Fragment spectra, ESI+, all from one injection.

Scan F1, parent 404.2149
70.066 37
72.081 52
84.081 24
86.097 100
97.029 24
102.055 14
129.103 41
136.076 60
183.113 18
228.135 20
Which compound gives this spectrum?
Ion formula probably C16H30N5O7+. A better scan would help confirm this. (p = 0.65). Observed at 0.4 min.
Annotated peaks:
70.066 C4H8N+
72.081 C4H10N+
84.081 C5H10N+
86.097 C5H12N+
97.029 C5H5O2+
102.055 C4H8NO2+
129.103 C6H13N2O+
136.076 C8H10NO+
183.113 C9H15N2O2+
228.135 C10H18N3O3+ (C6H12N2O4 lost)
Chance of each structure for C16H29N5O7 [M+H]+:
8% CC(NC(=O)C(N)C(C)C)C(=O)NC(CCC(N)=O)C(=O)NC(CO)C(=O)O
4% CC(NC(=O)C(N)CCC(N)=O)C(=O)NC(C(=O)NC(CO)C(=O)O)C(C)C (in silico)
88% none of these

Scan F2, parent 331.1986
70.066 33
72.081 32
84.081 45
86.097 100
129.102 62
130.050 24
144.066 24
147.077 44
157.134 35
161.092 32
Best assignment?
Likely formula C14H26N4O5 ([M+H]+, ion C14H27N4O5+). A better scan would help confirm this. (p = 0.86). Observed at 0.4 min.
Annotated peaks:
70.066 C4H8N+
72.081 C4H10N+
84.081 C5H10N+
86.097 C5H12N+
129.102 C6H13N2O+
130.050 C5H8NO3+
144.066 C6H10NO3+ (C8H17N3O2 lost)
147.077 C5H11N2O3+ (C9H16N2O2 lost)
157.134 C8H17N2O+ (C6H10N2O4 lost)
161.092 C6H13N2O3+ (C8H14N2O2 lost)
Chance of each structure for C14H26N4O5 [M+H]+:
6% Ala-Gln-Ile, CCC(C)C(NC(=O)C(CCC(N)=O)NC(=O)C(C)N)C(=O)O
4% Ala-Gln-Leu, CC(C)CC(NC(=O)C(CCC(N)=O)NC(=O)C(C)N)C(=O)O
90% none of these

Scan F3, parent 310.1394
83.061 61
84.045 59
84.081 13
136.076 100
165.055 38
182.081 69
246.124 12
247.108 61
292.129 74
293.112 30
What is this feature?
[M+H]+ of C14H19N3O5; probably Gln-Tyr, NC(=O)CCC(N)C(=O)NC(Cc1ccc(O)cc1)C(=O)O or a near isomer. Likely class: Carboxylic acids and derivatives. (p = 0.72). Observed at 0.4 min.
Annotated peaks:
83.061 C4H7N2+
84.045 C4H6NO+
84.081 C5H10N+
136.076 C8H10NO+ (C6H10N2O4 lost)
165.055 C9H9O3+ (C5H11N3O2 lost)
182.081 C9H12NO3+ (C5H8N2O2 lost)
246.124 C13H16N3O2+ (CH2O2 + H2O lost)
247.108 C13H15N2O3+ (CH5NO2 lost)
292.129 C14H18N3O4+ (H2O lost)
Chance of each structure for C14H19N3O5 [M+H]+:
72% Gln-Tyr, NC(=O)CCC(N)C(=O)NC(Cc1ccc(O)cc1)C(=O)O
4% NC(=O)CCC(N)C(=O)OC(=O)C(N)Cc1ccc(O)cc1
24% none of these

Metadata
Source: Mus musculus
Mass spectrometer: Q Exactive
Sample metadata: material: stomach; extract: methanol-water (1:1); method: reverse phase C18, positive ESI, Q Exactive
Data set: ABX 3D Mouse Plates 1-16
